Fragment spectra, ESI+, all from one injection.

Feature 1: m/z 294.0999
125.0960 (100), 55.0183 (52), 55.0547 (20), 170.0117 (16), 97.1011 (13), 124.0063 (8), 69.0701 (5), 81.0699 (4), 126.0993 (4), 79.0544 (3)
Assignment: Candidate ion formulas, none certain: C11H20NO6S+ 0.58; C14H17ClN3O2+ 0.42. The first would be C11H19NO6S as [M+H]+. Assuming C11H20NO6S+: peaks explained: 170.0117 C3H8NO5S+, 125.0960 C8H13O+, 124.0063 C2H6NO3S+, 97.1011 C7H13+, 81.0699 C6H9+, 69.0701 C5H9+, 55.0547 C4H7+, 55.0183 C3H3O+. tR 2.3 min.

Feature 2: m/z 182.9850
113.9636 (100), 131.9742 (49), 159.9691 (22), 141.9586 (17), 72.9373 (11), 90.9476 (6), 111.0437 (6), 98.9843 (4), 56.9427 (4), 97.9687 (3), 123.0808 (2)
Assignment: Reads as inorganic or metal-containing ion. (p = 0.80). tR 2.3 min.

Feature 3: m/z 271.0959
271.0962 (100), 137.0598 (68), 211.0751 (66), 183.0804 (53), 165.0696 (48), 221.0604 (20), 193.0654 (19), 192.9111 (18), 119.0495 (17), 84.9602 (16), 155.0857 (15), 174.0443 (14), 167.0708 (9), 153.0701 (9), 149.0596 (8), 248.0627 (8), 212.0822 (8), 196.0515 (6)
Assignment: Tentatively COc1cc(C=Cc2ccc(O)c(C=O)c2)ccc1O or a related isomer (C16H14O4, [M+H]+). (p = 0.50). tR 2.3 min.
Chance of each structure for C16H14O4 [M+H]+: COc1cc(C=Cc2ccc(O)c(C=O)c2)ccc1O (0.34); COc1cc(C=Cc2ccc(O)cc2)cc(C=O)c1O (in silico) (0.03); not listed (0.63)
Fragment ions: 119.0495 C8H7O+; 137.0598 C8H9O2+; 149.0596 C9H9O2+; 153.0701 C12H9+; 155.0857 C12H11+; 165.0696 C13H9+; 167.0708 C9H11O3+; 183.0804 C13H11O+ (C3H4O3 lost); 193.0654 C14H9O+ (C2H6O3 lost); 211.0751 C14H11O2+ (C2H4O2 lost); 212.0822 C14H12O2+•; 221.0604 C15H9O2+ (CH6O2 lost); 271.0962 C16H15O4+ (precursor)

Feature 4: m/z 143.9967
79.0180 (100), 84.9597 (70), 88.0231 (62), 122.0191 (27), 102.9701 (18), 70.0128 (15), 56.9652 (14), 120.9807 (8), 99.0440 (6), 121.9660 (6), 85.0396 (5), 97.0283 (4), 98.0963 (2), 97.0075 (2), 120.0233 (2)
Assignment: Fragments with one fitting formula: 79.0180 C5H3O+. tR 2.3 min.

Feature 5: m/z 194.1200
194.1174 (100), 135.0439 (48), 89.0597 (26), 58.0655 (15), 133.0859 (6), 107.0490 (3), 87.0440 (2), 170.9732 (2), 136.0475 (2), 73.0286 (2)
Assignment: C11H16NO2+; most likely C11H15NO2 as [M+H]+. No structure assigned. (p = 0.83). tR 2.4 min.
Chance of each structure for C11H15NO2 [M+H]+: Butyl 4-aminobenzoate, CCCCOC(=O)c1ccc(N)cc1 (0.20); pentyl pyridine-4-carboxylate, CCCCCOC(=O)c1ccncc1 (0.04); not listed (0.76)
Fragment ions: 58.0655 C3H8N+; 87.0440 C4H7O2+; 107.0490 C7H7O+ (C4H9NO lost); 135.0439 C8H7O2+ (C3H9N lost); 194.1174 C11H16NO2+ (precursor)

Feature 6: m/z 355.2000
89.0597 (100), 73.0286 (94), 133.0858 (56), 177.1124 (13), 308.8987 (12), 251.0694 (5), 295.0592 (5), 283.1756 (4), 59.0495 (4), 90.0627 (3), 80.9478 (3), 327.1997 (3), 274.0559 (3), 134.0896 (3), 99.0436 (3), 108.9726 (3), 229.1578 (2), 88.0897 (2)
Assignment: Ion formula probably C21H27N2O3+. This scan alone may not settle the call. (p = 0.69). tR 2.4 min.
Fragment ions: 73.0286 C3H5O2+

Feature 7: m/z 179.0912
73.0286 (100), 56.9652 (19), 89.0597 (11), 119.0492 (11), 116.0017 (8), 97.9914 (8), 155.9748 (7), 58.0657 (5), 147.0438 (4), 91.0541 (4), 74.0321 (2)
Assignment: Ion formula probably C7H15O5+. (p = 0.63). tR 2.5 min.
Chance of each structure for C7H14O5 [M+H]+: 2-[2-(2-hydroxyethoxy)ethoxy]ethyl formate, O=COCCOCCOCCO (0.40); not listed (0.60)
Fragment ions: 73.0286 C3H5O2+; 89.0597 C4H9O2+ (C3H6O3 lost)

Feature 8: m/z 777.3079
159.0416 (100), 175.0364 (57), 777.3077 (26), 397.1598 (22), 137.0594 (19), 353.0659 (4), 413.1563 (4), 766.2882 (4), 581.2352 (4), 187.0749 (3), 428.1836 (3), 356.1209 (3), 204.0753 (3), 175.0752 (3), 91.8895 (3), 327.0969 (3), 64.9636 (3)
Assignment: Ion formula probably C40H50NaO14+. This ion alone may not settle the call. (p = 0.71). tR 2.5 min.
Fragment ions: 137.0594 C8H9O2+; 159.0416 C8H8NaO2+; 175.0364 C8H8NaO3+; 353.0659 C19H13O7+; 397.1598 C30H21O+; 777.3077 C40H50NaO14+ (precursor)

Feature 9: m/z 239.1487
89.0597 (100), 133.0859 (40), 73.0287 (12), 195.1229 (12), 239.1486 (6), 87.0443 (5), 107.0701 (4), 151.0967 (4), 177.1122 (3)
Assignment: [M+H]+ of C10H22O6, probably pentaethylene glycol, OCCOCCOCCOCCOCCO. Likely class: Organooxygen compounds. (p = 0.88). tR 2.5 min.
Chance of each structure for C10H22O6 [M+H]+: pentaethylene glycol, OCCOCCOCCOCCOCCO (0.88); not listed (0.12)
Fragment ions: 73.0287 C3H5O2+; 87.0443 C4H7O2+; 89.0597 C4H9O2+ (*CCOCCO); 107.0701 C4H11O3+ (*OCCOCCO); 133.0859 C6H13O3+ (*CCOCCOCCO); 195.1229 C8H19O5+ (C2H4O lost); 239.1486 C10H23O6+ (precursor)

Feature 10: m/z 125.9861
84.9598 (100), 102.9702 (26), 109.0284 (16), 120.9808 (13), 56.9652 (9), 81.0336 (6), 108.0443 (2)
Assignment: Reads as calcium adduct ion (CaC3H4NO2+). (p = 0.65). tR 2.5 min.

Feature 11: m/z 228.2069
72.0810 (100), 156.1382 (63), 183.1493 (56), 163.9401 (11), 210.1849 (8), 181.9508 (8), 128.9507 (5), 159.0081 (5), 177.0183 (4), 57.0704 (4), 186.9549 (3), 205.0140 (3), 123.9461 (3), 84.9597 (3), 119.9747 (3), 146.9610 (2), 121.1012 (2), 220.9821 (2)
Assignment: Ion formula probably C12H26N3O+. (p = 0.58). tR 2.5 min.
Fragment ions: 72.0810 C4H10N+; 156.1382 C9H18NO+ (C3H8N2 lost); 183.1493 C10H19N2O+ (C2H7N lost)

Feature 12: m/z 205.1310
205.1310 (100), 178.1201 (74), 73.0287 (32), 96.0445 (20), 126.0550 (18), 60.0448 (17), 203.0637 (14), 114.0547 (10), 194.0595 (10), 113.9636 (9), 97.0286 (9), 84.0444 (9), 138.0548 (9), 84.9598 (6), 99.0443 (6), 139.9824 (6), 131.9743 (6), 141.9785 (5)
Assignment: The ion is C10H18N2NaO+. This scan alone may not settle the call. (p = 0.93). tR 2.5 min.
Fragment ions: 60.0448 C2H6NO+; 84.0444 C4H6NO+; 96.0445 C5H6NO+; 178.1201 C9H17NNaO+ (HCN lost); 205.1310 C10H18N2NaO+ (precursor)

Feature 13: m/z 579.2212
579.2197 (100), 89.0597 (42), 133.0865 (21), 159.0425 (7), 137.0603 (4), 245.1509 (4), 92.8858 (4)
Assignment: Fragments with one fitting formula: 137.0603 C8H9O2+, 133.0865 C6H13O3+, 89.0597 C4H9O2+. Possible markers: 133.0865 (polyethylene glycol unit), 89.0597 (polyethylene glycol unit). tR 2.5 min.

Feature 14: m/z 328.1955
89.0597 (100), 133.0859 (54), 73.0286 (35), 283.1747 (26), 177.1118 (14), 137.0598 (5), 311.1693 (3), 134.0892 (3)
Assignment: [M+NH4]+ of C13H26O8, probably O=COCCOCCOCCOCCOCCOCCO. Likely class: Carboxylic acids and derivatives. (p = 0.75). tR 2.6 min.
Chance of each structure for C13H26O8 [M+NH4]+: O=COCCOCCOCCOCCOCCOCCO (0.75); not listed (0.25)
Fragment ions: 73.0286 C3H5O2+; 89.0597 C4H9O2+ (*CCOCCO); 133.0859 C6H13O3+ (*CCOCCOCCO); 137.0598 C8H9O2+; 177.1118 C8H17O4+ (*CCOCCOCCOCCO); 283.1747 C12H27O7+ (CH3NO lost)

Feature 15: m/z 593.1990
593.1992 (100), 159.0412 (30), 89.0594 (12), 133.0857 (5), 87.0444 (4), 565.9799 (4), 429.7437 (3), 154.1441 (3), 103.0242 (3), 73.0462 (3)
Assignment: C30H34NaO11+; most likely C30H34O11 as [M+Na]+. No structure assigned. This ion alone may not settle the call. (p = 0.77). tR 2.6 min.
Fragment ions: 87.0444 C4H7O2+; 89.0594 C4H9O2+; 133.0857 C6H13O3+; 159.0412 C8H8NaO2+; 593.1992 C30H34NaO11+ (precursor)

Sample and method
Source given for the study: environmental samples
MS platform: Q Exactive
Preparation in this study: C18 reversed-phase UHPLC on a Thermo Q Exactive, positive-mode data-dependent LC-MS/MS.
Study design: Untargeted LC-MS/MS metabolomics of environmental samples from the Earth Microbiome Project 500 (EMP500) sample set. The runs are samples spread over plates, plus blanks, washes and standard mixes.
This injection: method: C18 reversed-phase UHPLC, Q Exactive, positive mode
Title: EMP 500 Metabolomics
Accession: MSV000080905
